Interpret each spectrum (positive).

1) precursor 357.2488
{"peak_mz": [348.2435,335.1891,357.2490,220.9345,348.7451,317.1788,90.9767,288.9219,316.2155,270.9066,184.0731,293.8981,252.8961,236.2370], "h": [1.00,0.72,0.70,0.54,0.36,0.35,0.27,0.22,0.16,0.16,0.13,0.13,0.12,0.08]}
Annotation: Tentative composition C17H33N4O4+. This spectrum alone may not be enough to confirm it. Much of the strong signal is not assigned to this ion. Collision energy 25.

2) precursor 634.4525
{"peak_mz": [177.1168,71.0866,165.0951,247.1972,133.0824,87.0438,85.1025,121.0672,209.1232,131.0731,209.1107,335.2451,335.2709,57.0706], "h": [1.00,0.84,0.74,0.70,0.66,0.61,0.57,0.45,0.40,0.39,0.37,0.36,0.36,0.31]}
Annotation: Tentative composition C33H64NO10+. Much of the strong signal is not assigned to this ion. Collision energy 25.

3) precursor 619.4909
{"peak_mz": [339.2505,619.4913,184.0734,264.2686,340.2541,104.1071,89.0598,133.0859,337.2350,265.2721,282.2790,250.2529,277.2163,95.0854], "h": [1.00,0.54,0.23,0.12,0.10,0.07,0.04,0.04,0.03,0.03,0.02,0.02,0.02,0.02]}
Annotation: Tentative composition C36H68NaO6+. (p = 0.61). Collision energy 25.

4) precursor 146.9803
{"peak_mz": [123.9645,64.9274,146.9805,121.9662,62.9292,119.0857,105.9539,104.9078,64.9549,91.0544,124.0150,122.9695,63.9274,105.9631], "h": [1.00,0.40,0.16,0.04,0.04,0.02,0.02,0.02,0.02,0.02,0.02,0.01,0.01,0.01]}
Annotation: Reads as inorganic or metal-containing ion. (p = 0.80). Collision energy 25.

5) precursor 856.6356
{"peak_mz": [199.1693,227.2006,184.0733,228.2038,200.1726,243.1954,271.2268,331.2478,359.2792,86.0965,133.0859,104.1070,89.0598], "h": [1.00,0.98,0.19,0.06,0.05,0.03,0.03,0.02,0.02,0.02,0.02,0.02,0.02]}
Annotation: [M+NH4]+ of C44H86O14; probably CCCCCCCCCCCC(=O)OCCOCCOCCOCCOCCOCCOCCOCCOCCOCCOCCOC(=O)CCCCCCCCC or a near isomer. (p = 0.76). Collision energy 20.
Structure candidates for C44H86O14 [M+NH4]+, most likely first: CCCCCCCCCCCC(=O)OCCOCCOCCOCCOCCOCCOCCOCCOCCOCCOCCOC(=O)CCCCCCCCC, p=76% | none of these, p=24%

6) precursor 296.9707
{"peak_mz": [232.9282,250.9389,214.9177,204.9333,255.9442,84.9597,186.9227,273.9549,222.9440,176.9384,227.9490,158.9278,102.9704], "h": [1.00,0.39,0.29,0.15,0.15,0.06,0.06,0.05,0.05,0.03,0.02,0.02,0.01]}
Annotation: Reads as inorganic or metal-containing ion. (p = 0.80). Collision energy 25.

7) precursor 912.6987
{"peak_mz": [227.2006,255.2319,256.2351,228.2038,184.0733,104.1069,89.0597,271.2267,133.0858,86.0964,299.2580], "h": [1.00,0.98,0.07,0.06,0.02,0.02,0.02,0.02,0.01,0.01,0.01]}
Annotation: Ion C48H98NO14+, likely [M+NH4]+ of C48H94O14; structure open. (p = 0.88). Collision energy 25.
Structure candidates for C48H94O14 [M+NH4]+, most likely first: CCCCCCCCCCCCCC(=O)OCCOCCOCCOCCOCCOCCOCCOCCOCCOCCOCCOC(=O)CCCCCCCCCCC (in silico), p=23% | none of these, p=77%

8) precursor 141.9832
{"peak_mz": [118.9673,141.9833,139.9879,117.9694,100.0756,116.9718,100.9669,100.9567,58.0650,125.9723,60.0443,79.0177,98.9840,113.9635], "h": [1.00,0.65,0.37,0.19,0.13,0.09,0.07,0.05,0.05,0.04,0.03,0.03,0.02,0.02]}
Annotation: Reads as inorganic or metal-containing ion. (p = 0.80). Collision energy 10.

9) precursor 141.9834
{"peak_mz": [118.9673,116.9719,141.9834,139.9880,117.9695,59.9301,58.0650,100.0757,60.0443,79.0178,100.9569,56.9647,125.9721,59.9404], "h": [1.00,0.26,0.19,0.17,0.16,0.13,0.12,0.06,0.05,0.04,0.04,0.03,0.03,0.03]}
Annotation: Reads as inorganic or metal-containing ion. (p = 0.80). Collision energy 20.

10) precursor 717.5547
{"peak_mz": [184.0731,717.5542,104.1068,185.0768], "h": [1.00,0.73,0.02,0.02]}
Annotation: Ion C39H78N2O7P+, likely [M+H]+ of C39H77N2O7P; structure open. (p = 0.72). Collision energy 10.

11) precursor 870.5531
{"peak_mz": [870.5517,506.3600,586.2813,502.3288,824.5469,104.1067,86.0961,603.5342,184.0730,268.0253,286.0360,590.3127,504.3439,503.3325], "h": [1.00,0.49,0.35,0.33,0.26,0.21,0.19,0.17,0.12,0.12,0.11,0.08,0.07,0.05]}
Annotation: Tentative composition C46H81NO12P+. (p = 0.56). Collision energy 20.

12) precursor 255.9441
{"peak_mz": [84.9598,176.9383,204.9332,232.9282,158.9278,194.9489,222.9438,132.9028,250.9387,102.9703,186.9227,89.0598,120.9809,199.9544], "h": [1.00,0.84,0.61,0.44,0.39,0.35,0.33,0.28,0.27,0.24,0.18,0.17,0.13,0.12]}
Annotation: Reads as inorganic or metal-containing ion. (p = 0.80). Collision energy 30.

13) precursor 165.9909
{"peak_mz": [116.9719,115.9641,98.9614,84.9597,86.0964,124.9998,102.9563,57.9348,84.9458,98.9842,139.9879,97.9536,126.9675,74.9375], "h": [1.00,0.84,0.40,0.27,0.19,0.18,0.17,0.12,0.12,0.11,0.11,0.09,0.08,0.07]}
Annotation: Reads as inorganic or metal-containing ion. (p = 0.80). Collision energy 30.

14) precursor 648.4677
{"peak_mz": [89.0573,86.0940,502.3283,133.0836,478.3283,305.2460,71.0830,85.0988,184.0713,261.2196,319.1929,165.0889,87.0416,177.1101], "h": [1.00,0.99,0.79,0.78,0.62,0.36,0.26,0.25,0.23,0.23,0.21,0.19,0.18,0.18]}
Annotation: Tentative composition C34H66NO10+. Much of the strong signal is not assigned to this ion. Collision energy 30.

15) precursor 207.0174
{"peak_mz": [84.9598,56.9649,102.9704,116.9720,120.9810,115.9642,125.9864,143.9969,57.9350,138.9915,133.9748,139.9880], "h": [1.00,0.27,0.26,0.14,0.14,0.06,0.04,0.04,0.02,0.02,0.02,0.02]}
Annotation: Reads as inorganic or metal-containing ion. (p = 0.80). Collision energy 50.

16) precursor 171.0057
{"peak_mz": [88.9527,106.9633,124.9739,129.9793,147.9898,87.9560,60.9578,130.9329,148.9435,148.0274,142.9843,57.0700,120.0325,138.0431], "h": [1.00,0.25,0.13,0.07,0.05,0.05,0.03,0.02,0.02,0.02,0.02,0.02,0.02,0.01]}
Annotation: Reads as inorganic or metal-containing ion. (p = 0.80). Collision energy 25.

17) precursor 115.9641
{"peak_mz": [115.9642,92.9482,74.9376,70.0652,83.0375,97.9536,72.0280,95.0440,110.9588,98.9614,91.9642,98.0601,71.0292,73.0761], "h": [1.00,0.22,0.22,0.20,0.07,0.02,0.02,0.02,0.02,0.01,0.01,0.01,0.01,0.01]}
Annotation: Reads as inorganic or metal-containing ion. (p = 0.80). Collision energy 10.

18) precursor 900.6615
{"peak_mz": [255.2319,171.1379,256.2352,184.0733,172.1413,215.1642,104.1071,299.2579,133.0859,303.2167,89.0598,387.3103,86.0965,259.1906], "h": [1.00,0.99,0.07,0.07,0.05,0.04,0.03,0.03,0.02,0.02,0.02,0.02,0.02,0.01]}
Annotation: Ion C46H94NO15+, likely [M+NH4]+ of C46H90O15; structure open. (p = 0.90). Collision energy 20.
Structure candidates for C46H90O15 [M+NH4]+, most likely first: CCCCCCCCCCCCCC(=O)OCCOCCOCCOCCOCCOCCOCCOCCOCCOCCOCCOCCOC(=O)CCCCCCC (in silico), p=22% | none of these, p=78%

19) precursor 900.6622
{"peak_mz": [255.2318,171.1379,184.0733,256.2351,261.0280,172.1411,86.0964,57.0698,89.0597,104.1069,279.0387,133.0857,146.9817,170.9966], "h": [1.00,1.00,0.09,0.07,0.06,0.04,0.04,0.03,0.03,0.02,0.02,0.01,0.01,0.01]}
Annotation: Ion C46H94NO15+, likely [M+NH4]+ of C46H90O15; structure open. (p = 0.90). Collision energy 30.
Structure candidates for C46H90O15 [M+NH4]+, most likely first: CCCCCCCCCCCCCC(=O)OCCOCCOCCOCCOCCOCCOCCOCCOCCOCCOCCOCCOC(=O)CCCCCCC (in silico), p=22% | none of these, p=78%

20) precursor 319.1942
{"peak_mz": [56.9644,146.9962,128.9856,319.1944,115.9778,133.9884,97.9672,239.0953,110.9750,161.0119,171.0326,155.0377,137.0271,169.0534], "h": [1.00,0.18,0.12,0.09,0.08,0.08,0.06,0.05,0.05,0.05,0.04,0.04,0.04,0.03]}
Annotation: Reads as calcium adduct ion (CaC18H31O2+). (p = 0.88). Collision energy 50.

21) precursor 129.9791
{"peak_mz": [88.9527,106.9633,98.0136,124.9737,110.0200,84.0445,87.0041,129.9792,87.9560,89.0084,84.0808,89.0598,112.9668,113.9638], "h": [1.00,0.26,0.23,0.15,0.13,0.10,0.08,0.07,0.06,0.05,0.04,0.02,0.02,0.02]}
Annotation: Reads as nickel adduct ion (NiC3H6NO+). (p = 0.91). Collision energy 10.

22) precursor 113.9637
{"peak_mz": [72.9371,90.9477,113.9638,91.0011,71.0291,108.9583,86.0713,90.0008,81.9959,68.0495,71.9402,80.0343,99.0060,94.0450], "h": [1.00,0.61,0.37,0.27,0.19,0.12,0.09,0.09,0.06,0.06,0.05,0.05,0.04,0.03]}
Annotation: Reads as iron adduct ion (FeC2H4NO+). (p = 0.97). Collision energy 20.

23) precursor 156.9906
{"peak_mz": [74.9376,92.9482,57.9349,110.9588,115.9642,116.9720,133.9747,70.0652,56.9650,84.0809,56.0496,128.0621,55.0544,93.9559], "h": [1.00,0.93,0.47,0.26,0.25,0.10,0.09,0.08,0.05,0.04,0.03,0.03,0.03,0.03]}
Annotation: Reads as inorganic or metal-containing ion. (p = 0.80). Collision energy 50.

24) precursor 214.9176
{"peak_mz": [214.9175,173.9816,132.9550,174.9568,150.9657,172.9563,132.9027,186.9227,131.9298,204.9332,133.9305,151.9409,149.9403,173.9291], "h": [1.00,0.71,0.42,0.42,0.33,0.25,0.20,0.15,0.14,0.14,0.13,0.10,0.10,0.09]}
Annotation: Reads as inorganic or metal-containing ion. (p = 0.80). Collision energy 10.

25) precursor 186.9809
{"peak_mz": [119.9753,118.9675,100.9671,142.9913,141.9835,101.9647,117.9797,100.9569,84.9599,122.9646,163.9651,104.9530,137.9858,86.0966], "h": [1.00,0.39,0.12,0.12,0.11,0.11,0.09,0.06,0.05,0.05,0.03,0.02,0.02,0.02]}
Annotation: Reads as inorganic or metal-containing ion. (p = 0.80). Collision energy 25.

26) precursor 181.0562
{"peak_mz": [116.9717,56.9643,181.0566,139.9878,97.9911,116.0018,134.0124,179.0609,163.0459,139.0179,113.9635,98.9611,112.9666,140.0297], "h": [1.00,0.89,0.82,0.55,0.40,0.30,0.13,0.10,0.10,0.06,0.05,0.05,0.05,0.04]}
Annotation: Reads as calcium adduct ion (CaC8H13O2+). (p = 0.64). Collision energy 20.

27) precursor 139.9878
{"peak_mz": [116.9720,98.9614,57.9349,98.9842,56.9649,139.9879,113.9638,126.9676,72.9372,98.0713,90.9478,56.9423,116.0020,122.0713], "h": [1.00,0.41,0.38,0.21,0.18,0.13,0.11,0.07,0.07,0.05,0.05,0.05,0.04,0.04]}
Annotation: Reads as inorganic or metal-containing ion. (p = 0.80). Collision energy 25.

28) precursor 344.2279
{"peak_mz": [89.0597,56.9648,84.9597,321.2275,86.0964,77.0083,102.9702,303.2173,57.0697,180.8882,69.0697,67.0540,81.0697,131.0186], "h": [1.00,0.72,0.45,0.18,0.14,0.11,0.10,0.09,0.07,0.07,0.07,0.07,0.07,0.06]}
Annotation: [M+NH4]+ of C14H30O8; best candidate, uncertain: heptaethylene glycol, OCCOCCOCCOCCOCCOCCOCCO. Much of the strong signal is not assigned to this ion. Collision energy 50.

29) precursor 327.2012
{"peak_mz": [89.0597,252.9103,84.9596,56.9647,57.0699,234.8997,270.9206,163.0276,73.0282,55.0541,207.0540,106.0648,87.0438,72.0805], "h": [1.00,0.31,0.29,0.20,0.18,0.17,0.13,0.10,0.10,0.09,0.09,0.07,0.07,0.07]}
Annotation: Tentative composition C14H31O8+. Another ion of the same compound would help confirm this. Much of the strong signal is not assigned to this ion. Collision energy 50.

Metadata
Species named by the depositors: Homo sapiens
Title: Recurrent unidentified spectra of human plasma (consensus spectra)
